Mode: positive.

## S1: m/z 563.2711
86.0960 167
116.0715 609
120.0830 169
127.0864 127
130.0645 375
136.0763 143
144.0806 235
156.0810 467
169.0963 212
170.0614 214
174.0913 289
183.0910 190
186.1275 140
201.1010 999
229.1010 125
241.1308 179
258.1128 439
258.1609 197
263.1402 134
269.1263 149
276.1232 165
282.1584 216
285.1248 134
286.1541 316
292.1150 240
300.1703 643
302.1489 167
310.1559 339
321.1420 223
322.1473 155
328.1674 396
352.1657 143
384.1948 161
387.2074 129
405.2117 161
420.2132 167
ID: Small ions: 156.0810 C11H10N+, 144.0806 C10H10N+, 136.0763 C8H10NO+, 130.0645 C9H8N+, 86.0960 C5H12N+. RT = 3.4 min

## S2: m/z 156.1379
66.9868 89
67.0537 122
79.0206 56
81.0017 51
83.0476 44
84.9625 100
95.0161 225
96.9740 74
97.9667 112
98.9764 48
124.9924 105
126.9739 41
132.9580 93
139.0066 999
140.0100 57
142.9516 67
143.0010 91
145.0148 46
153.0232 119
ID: Best ion formula, uncertain: C9H18NO+. A better scan would help confirm this. Much of the strong signal is not assigned to this ion. RT = 3.3 min

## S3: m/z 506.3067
72.0845 93
86.0972 352 C5H12N+
114.0918 211 C6H12NO+
116.0713 267 C5H10NO2+
128.1065 999 C7H14NO+
129.1091 114
137.1041 60
152.1065 61 C9H14NO+
185.1632 87 C10H21N2O+
199.1817 197
200.1813 68
212.1288 243 C11H18NO3+
213.1613 71
213.1997 62
227.1742 425 C12H23N2O2+
228.1807 66
230.1388 232 C11H20NO4+
231.1703 74 C11H23N2O3+
241.1911 685 C13H25N2O2+
242.1945 63
245.1852 78 C12H25N2O3+
248.1488 342 C11H22NO5+
255.1699 204 C13H23N2O3+
256.1750 68
260.1605 70 C11H22N3O4+
269.1858 333 C14H25N2O3+
270.1892 70
287.1963 65 C14H27N2O4+
297.2150 109 C16H29N2O3+
305.1859 59
309.1842 66
325.2116 149 C17H29N2O4+
361.2350 60 C22H33O4+
384.2509 60
386.2636 72 C19H36N3O5+
422.2661 64 C22H36N3O5+
ID: Best ion formula, uncertain: C23H44N3O9+. Estimated probability 0.73. RT = 3.4 min

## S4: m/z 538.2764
72.0830 106
86.0962 253 C5H12N+
114.0900 306 C6H12NO+
116.0700 702 C5H10NO2+
120.0801 750 C8H10N+
121.0846 72
128.1074 194 C7H14NO+
162.0909 999 C10H12NO+
163.0949 238
185.1634 90 C10H21N2O+
212.1274 280 C11H18NO3+
216.1227 144 C10H18NO4+
227.1746 438 C12H23N2O2+
229.1537 180 C11H21N2O3+
233.1643 249 C14H21N2O+
234.1325 95 C10H20NO5+
246.1120 69 C14H16NO3+
255.1704 135 C13H23N2O3+
257.1655 69 C16H21N2O+
261.1577 231 C15H21N2O2+
263.1761 86 C15H23N2O2+
264.1227 329 C14H18NO4+
275.1743 941 C16H23N2O2+
276.1773 126
279.1688 83 C15H23N2O3+
282.1338 205 C14H20NO5+
303.1711 347 C17H23N2O3+
304.1746 98
311.1761 144 C19H23N2O2+
331.1991 76 C19H27N2O3+
350.1003 94
359.1972 152
368.1107 400 C17H20O9+•
418.2363 70
420.2516 69
456.2508 71 C25H34N3O5+
ID: Best ion formula, uncertain: C26H40N3O9+. Estimated probability 0.59. RT = 3.7 min.
Possible structures for C26H39N3O9 [M+H]+ (probability): CC(C)CC(NC(=O)C(Cc1ccccc1)NCC(=O)C(O)C(O)C(O)CO)C(=O)N1CCCC1C(=O)O (in silico): 0.12; other: 0.88

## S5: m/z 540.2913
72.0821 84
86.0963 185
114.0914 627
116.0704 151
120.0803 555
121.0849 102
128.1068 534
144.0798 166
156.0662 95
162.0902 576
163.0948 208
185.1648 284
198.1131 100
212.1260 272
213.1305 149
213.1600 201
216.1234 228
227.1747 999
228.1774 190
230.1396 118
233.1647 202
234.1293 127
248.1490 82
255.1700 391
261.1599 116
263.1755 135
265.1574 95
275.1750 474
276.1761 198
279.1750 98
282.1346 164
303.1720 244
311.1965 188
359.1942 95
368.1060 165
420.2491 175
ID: Small ions: 144.0798 C10H10N+, 120.0803 C8H10N+, 116.0704 C5H10NO2+, 114.0914 C6H12NO+, 86.0963 C5H12N+. RT = 3.7 min

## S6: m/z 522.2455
112.0761 999 C6H10NO+
116.0704 510 C5H10NO2+
120.0817 578
148.0598 186 C5H10NO4+
154.0865 132 C8H12NO2+
162.0910 622 C10H12NO+
196.0953 288 C10H14NO3+
198.1119 194 C10H16NO3+
213.1362 193
217.1333 589 C13H17N2O+
218.1350 221
219.1461 215
227.1739 139 C12H23N2O2+
231.1499 152 C14H19N2O+
232.1180 788 C10H18NO5+
233.1256 127
245.1291 348 C14H17N2O2+
246.1114 233 C14H16NO3+
259.1425 507 C15H19N2O2+
261.1593 278 C15H21N2O2+
263.1381 403 C14H19N2O3+
269.1278 150 C16H17N2O2+
287.1400 393 C16H19N2O3+
289.1535 186 C16H21N2O3+
315.1736 193
341.1489 147 C19H21N2O4+
343.1646 330 C19H23N2O4+
344.1729 130 C22H22N3O+
345.1800 134 C19H25N2O4+
371.1622 308 C23H21N3O2+•
386.2175 429 C19H32NO7+
389.1709 136 C20H25N2O6+
402.1991 200
486.2246 266 C25H32N3O7+
487.2250 316
504.2360 173
ID: Ion C25H36N3O9+, likely [M+H]+ of C25H35N3O9; structure open. Estimated probability 0.85. RT = 3.2 min.
Possible structures for C25H35N3O9 [M+H]+ (probability): O=C(CN1CCCC1C(=O)NC(Cc1ccccc1)C(=O)N1CCCC1C(=O)O)C(O)C(O)C(O)CO (in silico): 0.16; other: 0.84

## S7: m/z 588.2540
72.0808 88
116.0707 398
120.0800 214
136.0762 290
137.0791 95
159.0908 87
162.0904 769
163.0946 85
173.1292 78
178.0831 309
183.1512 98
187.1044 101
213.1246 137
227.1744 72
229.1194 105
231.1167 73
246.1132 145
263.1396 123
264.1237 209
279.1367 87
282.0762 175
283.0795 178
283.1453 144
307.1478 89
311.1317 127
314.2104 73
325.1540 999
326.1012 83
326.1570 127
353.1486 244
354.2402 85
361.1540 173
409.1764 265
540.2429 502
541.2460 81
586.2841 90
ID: Small ions: 159.0908 C10H11N2+, 136.0762 C8H10NO+, 120.0800 C8H10N+, 116.0707 C5H10NO2+, 72.0808 C4H10N+. Ranked ion formulas (unconfirmed): C27H43NO11P+ 0.23. RT = 3.2 min

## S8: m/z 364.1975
136.0617 999 C5H6N5+
137.0639 73
144.0810 61 C10H10N+
152.0568 460 C5H6N5O+
153.0588 49
316.1153 54
346.1875 163 C17H24N5O3+
347.1923 45
364.1983 295 C17H26N5O4+ precursor
ID: Best ion formula, uncertain: C17H26N5O4+. Estimated probability 0.79. RT = 3.5 min

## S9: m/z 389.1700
104.0705 161 C4H10NO2+
120.0795 78 C8H10N+
130.0655 42 C9H8N+
136.0609 91 C4H10NO4+
159.0906 63 C10H11N2+
205.1300 141
206.1305 41
227.0592 69
267.1144 64
268.0966 999 C16H14NO3+
269.0990 101
286.1083 53 C16H16NO4+
371.1581 157 C20H23N2O5+
372.1638 40
ID: Tentatively O=C(NC(CO)(CO)CO)c1cc2cc3c4c(c2oc1=O)CCCN4CCC3 (C20H24N2O6, [M+H]+). Estimated probability 0.58. RT = 3.3 min.
Possible structures for C20H24N2O6 [M+H]+ (probability): O=C(NC(CO)(CO)CO)c1cc2cc3c4c(c2oc1=O)CCCN4CCC3: 0.58; other: 0.42

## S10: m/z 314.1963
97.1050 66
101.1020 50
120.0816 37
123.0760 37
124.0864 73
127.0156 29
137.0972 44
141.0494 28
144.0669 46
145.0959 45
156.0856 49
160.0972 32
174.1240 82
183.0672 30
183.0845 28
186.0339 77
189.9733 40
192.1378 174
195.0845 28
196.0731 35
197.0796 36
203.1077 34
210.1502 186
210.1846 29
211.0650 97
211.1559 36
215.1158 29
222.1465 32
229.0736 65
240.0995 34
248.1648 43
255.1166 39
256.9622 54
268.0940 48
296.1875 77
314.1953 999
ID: Small ions: 160.0972 C7H14NO3+. RT = 3.6 min

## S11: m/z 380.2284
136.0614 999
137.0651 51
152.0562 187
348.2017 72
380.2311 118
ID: No confident match or formula. RT = 3.4 min

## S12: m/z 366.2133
136.0614 999 C5H6N5+
137.0459 42 C5H5N4O+
137.0623 83
152.0562 89 C5H6N5O+
227.0567 49
348.2009 117 C17H26N5O3+
349.2062 47
366.2132 124 C17H28N5O4+ precursor
ID: Best ion formula, uncertain: C17H28N5O4+. Estimated probability 0.72. RT = 3.3 min

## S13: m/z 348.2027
136.0615 999 C5H6N5+
300.0852 44
330.1922 133 C17H24N5O2+
348.2022 260 C17H26N5O3+ precursor
ID: Ion C17H26N5O3+, likely [M+H]+ of C17H25N5O3; structure open. Class: Imidazopyrimidines. Estimated probability 0.81. RT = 3.4 min

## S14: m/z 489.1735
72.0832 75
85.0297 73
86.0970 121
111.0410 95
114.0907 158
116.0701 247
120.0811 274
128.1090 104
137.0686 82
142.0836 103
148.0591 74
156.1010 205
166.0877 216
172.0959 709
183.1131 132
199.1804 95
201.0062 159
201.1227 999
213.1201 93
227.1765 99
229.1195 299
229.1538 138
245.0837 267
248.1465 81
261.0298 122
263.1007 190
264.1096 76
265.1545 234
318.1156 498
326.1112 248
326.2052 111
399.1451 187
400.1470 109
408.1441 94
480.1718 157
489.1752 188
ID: Small ions: 120.0811 C8H10N+, 116.0701 C5H10NO2+, 86.0970 C5H12N+. RT = 3.2 min

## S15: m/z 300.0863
198.0891 105
254.0790 53 C15H12NO3+
282.0754 999 C16H12NO4+
283.0795 247
284.0936 128
300.0868 98 C16H14NO5+ precursor
ID: Ion C16H14NO5+, likely [M+H]+ of C16H13NO5; structure open. Estimated probability 0.84. RT = 3.7 min

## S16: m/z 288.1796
67.0563 91
68.0502 77 C4H6N+
86.0601 517 C4H8NO+
87.0649 56
91.0537 59 C7H7+
100.0775 64
108.0840 66
109.1012 54 C8H13+
116.0702 999 C5H10NO2+
121.0839 92
124.1110 53 C8H14N+
130.0616 56
136.0632 135
136.0831 78
146.0818 82 C6H12NO3+
148.0581 57
153.0223 158
155.1035 60
156.0438 56
156.0832 52
157.0778 52
159.0691 54
166.1221 87 C10H16NO+
171.0675 63
189.0217 59
193.0735 55
195.1114 56
196.0644 54
205.1348 59
209.0487 241
211.0941 83
227.0593 78
229.0748 78
234.0974 65
245.0714 77
288.1793 756 C14H26NO5+ precursor
ID: Best ion formula, uncertain: C14H26NO5+. Estimated probability 0.56. RT = 3.3 min

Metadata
Sample origin: Pseudomonas aeruginosa
MS platform: impact
Medium: Soothill artificial sputum medium
Strain: PAO1
Time: 72 h
Porcine gastric mucin % w/v: 0.5
Setting: static 24-well plate, 37 C
Study: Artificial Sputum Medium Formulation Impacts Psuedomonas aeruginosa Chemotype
